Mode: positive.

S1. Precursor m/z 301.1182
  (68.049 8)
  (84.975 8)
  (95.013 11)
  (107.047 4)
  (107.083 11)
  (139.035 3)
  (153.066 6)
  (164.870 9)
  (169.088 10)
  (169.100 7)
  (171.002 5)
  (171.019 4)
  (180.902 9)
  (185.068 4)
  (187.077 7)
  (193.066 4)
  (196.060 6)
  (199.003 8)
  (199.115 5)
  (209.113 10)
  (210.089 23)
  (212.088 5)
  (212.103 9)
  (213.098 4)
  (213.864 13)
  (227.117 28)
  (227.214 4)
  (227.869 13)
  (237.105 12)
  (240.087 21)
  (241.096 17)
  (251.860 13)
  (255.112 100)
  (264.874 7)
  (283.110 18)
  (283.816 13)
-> C16H17N2O4+; most likely C16H16N2O4 as [M+H]+. No structure assigned. Estimated probability 0.86.
Peak formulas, by exact mass: 255.112 C15H15N2O2+ loss of CH2O2 | 241.096 C14H13N2O2+ loss of C2H4O2 | 227.117 C14H15N2O+ loss of C2H2O3 | 210.089 C11H14O4+• | 196.060 C9H10NO4+ | 169.100 C13H13+ | 169.088 C12H11N+• | 153.066 C7H9N2O2+ | 95.013 C5H3O2+ | 68.049 C4H6N+

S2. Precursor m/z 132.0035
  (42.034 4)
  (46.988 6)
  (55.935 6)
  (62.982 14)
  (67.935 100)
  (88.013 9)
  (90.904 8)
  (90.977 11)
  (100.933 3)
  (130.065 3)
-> Likely inorganic or metal-containing ion. Estimated probability 0.80.

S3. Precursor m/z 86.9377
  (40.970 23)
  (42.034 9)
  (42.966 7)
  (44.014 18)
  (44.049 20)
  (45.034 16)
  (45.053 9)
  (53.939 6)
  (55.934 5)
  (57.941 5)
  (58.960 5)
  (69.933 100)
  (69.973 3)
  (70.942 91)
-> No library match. No confident formula.

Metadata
Sample origin: Homo sapiens
Mass spectrometer: 6545 Q-TOF LC/MS
Project: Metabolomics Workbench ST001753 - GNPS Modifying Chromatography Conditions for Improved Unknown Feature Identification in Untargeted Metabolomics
Keywords: GNPS
Accession: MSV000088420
